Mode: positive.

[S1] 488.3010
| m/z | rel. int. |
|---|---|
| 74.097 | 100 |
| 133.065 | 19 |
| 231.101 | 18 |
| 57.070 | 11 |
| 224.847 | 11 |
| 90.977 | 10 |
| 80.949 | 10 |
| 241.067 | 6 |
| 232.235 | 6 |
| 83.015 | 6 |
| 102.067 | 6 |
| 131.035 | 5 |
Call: By mass alone: 74.097 C4H12N+, 57.070 C4H9+. Formula candidates: C28H42NO6+ (56% of fragment height). RT = 5.7 min

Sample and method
Species: Bacillus subtilis
MS platform: Q Exactive HF
Preparation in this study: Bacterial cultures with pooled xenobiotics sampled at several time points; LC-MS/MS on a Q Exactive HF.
Run details: method: Q Exactive HF; time: time point 5
Title: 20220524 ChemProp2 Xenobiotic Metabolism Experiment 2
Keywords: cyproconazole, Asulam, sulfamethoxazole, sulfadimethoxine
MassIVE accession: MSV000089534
